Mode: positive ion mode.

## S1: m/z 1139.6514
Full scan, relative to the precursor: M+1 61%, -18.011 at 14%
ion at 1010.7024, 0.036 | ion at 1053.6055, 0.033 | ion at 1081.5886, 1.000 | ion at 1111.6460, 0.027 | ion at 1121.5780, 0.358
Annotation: [M+K]+ of C60H92N8O11; a weak lead is Aureobasidin A, CCC(C)C1NC(=O)C2CCCN2C(=O)C(Cc2ccccc2)N(C)C(=O)C(Cc2ccccc2)NC(=O)C(C(C)C)N(C)C(=O)C(C(C)CC)OC(=O)C(C(C)(C)O)N(C)C(=O)C(CC(C)C)NC(=O)C(C(C)C)N(C)C1=O or something close to it. Another ion of the same compound would help confirm this. Eluted at 54.9 min. Energy setting: 35.

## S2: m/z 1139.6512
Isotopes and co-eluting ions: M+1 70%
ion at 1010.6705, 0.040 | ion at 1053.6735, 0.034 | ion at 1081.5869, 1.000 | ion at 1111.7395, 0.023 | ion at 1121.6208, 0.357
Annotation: [M+K]+ of C60H92N8O11; a weak lead is Aureobasidin A, CCC(C)C1NC(=O)C2CCCN2C(=O)C(Cc2ccccc2)N(C)C(=O)C(Cc2ccccc2)NC(=O)C(C(C)C)N(C)C(=O)C(C(C)CC)OC(=O)C(C(C)(C)O)N(C)C(=O)C(CC(C)C)NC(=O)C(C(C)C)N(C)C1=O or something close to it. Another ion of the same compound would help confirm this. Eluted at 54.9 min. Energy setting: 35.

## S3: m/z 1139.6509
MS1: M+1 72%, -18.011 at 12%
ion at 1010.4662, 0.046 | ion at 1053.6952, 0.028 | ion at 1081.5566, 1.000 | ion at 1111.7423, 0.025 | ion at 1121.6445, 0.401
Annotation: Tentative composition C60H92KN8O11+. Another ion of the same compound would help confirm this. Some main peaks are unassigned, so the spectrum may be mixed. Eluted at 54.9 min. Energy setting: 35.

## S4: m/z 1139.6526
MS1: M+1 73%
ion at 914.5358, 0.024 | ion at 1010.6023, 0.039 | ion at 1053.5883, 0.029 | ion at 1081.5740, 1.000 <C56H82KN8O11+ (C4H10 lost)> | ion at 1082.4341, 0.020 | ion at 1111.5338, 0.032 | ion at 1121.6079, 0.391
Annotation: [M+K]+ of C60H92N8O11; a weak lead is Aureobasidin A, CCC(C)C1NC(=O)C2CCCN2C(=O)C(Cc2ccccc2)N(C)C(=O)C(Cc2ccccc2)NC(=O)C(C(C)C)N(C)C(=O)C(C(C)CC)OC(=O)C(C(C)(C)O)N(C)C(=O)C(CC(C)C)NC(=O)C(C(C)C)N(C)C1=O or something close to it. Another ion of the same compound would help confirm this. Eluted at 55.0 min. Energy setting: 35.

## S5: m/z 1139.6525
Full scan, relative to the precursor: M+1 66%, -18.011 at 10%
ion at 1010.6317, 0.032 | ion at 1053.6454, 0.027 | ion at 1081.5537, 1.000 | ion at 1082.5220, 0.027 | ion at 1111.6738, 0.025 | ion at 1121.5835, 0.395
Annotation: Tentative composition C60H92KN8O11+. Another ion of the same compound would help confirm this. Some main peaks are unassigned, so the spectrum may be mixed. Eluted at 55.0 min. Energy setting: 35.

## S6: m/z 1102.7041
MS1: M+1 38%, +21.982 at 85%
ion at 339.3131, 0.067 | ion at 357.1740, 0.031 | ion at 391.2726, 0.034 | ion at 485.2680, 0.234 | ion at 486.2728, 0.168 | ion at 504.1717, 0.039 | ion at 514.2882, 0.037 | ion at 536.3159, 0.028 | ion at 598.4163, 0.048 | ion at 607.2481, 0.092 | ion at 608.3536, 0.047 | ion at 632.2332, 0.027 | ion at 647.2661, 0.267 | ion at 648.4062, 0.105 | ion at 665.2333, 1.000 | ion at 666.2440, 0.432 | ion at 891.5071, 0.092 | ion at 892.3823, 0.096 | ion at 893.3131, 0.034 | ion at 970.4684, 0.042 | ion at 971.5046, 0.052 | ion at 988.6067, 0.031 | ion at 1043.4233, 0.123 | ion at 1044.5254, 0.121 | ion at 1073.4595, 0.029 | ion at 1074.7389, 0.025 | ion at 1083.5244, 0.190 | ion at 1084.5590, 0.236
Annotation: [M+H]+ of C60H92N8O11; a weak lead is Aureobasidin A, CCC(C)C1NC(=O)C2CCCN2C(=O)C(Cc2ccccc2)N(C)C(=O)C(Cc2ccccc2)NC(=O)C(C(C)C)N(C)C(=O)C(C(C)CC)OC(=O)C(C(C)(C)O)N(C)C(=O)C(CC(C)C)NC(=O)C(C(C)C)N(C)C1=O or something close to it. What was isolated is the M+1 isotope of that ion. Eluted at 55.1 min. Energy setting: 35.

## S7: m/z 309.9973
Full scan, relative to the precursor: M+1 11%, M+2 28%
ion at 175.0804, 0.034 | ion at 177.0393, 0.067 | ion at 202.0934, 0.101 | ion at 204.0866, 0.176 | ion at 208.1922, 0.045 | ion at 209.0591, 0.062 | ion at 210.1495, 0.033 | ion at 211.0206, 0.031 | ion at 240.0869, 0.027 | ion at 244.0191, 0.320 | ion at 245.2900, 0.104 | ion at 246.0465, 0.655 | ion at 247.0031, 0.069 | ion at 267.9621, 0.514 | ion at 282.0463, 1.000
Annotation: Likely inorganic or metal-containing ion. A better scan would help confirm this. Eluted at 55.1 min. Energy setting: 35.

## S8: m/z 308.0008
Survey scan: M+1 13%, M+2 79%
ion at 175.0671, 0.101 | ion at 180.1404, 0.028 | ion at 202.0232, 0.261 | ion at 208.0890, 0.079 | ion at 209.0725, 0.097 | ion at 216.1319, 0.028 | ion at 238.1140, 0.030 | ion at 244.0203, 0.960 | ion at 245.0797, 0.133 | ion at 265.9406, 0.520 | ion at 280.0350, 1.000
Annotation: Likely inorganic or metal-containing ion. A better scan would help confirm this. Eluted at 55.1 min. Energy setting: 35.

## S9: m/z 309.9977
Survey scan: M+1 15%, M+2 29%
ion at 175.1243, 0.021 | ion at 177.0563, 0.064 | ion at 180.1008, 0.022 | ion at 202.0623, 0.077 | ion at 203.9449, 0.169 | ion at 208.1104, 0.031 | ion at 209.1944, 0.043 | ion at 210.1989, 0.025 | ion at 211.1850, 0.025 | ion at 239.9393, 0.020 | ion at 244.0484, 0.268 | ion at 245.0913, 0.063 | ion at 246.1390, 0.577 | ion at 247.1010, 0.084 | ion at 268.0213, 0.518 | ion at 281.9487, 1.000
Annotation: Likely inorganic or metal-containing ion. A better scan would help confirm this. Eluted at 55.1 min. Energy setting: 35.

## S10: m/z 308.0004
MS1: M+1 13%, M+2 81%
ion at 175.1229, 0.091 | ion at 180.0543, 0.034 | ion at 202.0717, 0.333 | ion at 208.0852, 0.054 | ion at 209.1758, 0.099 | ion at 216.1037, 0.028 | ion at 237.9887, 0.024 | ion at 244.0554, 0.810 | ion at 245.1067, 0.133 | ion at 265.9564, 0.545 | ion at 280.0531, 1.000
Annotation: Likely inorganic or metal-containing ion. A better scan would help confirm this. Eluted at 55.1 min. Energy setting: 35.

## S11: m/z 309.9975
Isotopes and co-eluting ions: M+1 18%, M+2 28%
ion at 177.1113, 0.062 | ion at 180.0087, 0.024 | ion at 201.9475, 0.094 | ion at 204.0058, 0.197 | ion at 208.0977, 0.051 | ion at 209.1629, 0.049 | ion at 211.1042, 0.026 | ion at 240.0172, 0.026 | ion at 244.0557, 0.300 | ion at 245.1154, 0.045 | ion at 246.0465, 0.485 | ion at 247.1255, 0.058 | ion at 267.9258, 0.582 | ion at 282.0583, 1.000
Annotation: Likely inorganic or metal-containing ion. A better scan would help confirm this. Eluted at 55.1 min. Energy setting: 35.

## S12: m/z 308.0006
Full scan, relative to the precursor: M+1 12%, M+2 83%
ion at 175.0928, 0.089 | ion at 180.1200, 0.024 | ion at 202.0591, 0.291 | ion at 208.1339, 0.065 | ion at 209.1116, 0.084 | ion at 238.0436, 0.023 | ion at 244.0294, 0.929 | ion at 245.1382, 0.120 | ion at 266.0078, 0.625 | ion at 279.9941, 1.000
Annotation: Likely inorganic or metal-containing ion. A better scan would help confirm this. Eluted at 55.2 min. Energy setting: 35.

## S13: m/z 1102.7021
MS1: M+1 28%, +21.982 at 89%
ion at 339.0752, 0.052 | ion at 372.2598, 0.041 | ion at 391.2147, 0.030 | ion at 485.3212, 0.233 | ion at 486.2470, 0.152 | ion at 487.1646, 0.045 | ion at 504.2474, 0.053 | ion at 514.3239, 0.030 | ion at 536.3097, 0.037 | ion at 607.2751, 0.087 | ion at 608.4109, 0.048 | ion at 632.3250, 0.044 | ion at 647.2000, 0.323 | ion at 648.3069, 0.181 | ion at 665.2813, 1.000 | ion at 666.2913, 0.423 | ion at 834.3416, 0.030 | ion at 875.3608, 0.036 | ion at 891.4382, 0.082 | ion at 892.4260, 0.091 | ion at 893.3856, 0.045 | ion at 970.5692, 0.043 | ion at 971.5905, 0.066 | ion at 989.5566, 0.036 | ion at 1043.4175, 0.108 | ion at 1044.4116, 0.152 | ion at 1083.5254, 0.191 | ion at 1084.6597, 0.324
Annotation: [M+H]+ of C60H92N8O11; a weak lead is Aureobasidin A, CCC(C)C1NC(=O)C2CCCN2C(=O)C(Cc2ccccc2)N(C)C(=O)C(Cc2ccccc2)NC(=O)C(C(C)C)N(C)C(=O)C(C(C)CC)OC(=O)C(C(C)(C)O)N(C)C(=O)C(CC(C)C)NC(=O)C(C(C)C)N(C)C1=O or something close to it. What was isolated is the M+1 isotope of that ion. Eluted at 55.2 min. Energy setting: 35.

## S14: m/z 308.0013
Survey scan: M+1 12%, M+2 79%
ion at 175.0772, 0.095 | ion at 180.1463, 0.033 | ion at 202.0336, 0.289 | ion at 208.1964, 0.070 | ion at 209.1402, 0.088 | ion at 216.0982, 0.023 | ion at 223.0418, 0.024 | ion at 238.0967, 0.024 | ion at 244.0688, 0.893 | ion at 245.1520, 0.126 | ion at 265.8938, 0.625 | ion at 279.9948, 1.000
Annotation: Likely inorganic or metal-containing ion. A better scan would help confirm this. Eluted at 55.2 min. Energy setting: 35.

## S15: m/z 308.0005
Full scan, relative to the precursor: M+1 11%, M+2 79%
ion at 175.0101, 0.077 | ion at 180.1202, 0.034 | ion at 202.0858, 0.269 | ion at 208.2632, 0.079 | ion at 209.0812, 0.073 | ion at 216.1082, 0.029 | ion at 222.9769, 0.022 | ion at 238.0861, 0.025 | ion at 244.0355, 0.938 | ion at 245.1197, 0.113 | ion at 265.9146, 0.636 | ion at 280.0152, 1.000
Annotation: Likely inorganic or metal-containing ion. A better scan would help confirm this. Eluted at 55.2 min. Energy setting: 35.

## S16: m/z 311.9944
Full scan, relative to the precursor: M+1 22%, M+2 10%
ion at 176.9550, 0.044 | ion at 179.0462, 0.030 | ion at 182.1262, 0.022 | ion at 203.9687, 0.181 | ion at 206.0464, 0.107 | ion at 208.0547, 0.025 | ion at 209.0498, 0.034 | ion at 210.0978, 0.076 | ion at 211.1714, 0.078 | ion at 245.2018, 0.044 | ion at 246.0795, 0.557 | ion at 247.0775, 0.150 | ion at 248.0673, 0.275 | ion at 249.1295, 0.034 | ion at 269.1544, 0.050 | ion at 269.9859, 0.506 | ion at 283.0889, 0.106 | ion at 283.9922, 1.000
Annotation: Likely inorganic or metal-containing ion. A better scan would help confirm this. Eluted at 55.2 min. Energy setting: 35.

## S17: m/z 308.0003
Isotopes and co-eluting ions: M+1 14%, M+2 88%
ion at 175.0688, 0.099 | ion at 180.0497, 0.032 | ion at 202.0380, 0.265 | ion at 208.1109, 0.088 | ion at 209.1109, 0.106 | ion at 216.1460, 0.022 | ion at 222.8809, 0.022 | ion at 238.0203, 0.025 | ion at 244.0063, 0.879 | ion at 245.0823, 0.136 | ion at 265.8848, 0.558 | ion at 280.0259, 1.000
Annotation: Likely inorganic or metal-containing ion. A better scan would help confirm this. Eluted at 55.2 min. Energy setting: 35.

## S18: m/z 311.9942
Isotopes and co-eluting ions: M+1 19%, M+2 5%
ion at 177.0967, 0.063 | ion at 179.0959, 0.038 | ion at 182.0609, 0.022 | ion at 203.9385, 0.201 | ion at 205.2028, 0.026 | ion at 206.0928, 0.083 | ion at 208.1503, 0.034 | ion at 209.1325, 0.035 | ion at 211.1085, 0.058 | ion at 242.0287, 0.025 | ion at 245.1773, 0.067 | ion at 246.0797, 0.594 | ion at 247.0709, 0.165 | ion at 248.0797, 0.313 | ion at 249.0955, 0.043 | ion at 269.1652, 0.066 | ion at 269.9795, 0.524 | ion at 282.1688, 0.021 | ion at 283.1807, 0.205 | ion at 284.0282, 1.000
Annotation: Likely metal adduct ion. A better scan would help confirm this. Eluted at 55.2 min. Energy setting: 35.

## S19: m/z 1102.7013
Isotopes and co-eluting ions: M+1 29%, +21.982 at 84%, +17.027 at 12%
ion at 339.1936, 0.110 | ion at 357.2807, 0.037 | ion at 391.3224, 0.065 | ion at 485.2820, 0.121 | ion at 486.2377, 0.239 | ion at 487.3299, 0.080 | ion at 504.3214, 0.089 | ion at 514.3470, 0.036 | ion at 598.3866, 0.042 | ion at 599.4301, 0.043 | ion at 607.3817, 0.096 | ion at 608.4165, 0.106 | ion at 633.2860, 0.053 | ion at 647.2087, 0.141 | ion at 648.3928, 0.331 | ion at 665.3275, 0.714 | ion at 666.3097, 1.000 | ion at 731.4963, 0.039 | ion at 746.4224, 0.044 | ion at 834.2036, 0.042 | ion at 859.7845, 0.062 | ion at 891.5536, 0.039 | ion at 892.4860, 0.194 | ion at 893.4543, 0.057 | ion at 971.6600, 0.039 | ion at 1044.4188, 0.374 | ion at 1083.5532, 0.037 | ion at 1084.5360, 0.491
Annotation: [M+H]+ of C60H92N8O11; a weak lead is Aureobasidin A, CCC(C)C1NC(=O)C2CCCN2C(=O)C(Cc2ccccc2)N(C)C(=O)C(Cc2ccccc2)NC(=O)C(C(C)C)N(C)C(=O)C(C(C)CC)OC(=O)C(C(C)(C)O)N(C)C(=O)C(CC(C)C)NC(=O)C(C(C)C)N(C)C1=O or something close to it. What was isolated is the M+1 isotope of that ion. Eluted at 55.2 min. Energy setting: 35.

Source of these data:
Species named by the depositors: Brassica oleracea var. capitata
Mass spectrometer: LTQ-FT (Thermo Fisher Scientific)
This injection: cultivar: Kanpachi; organism: Brassica oleracea var. capitata; tissue: leaf
Title: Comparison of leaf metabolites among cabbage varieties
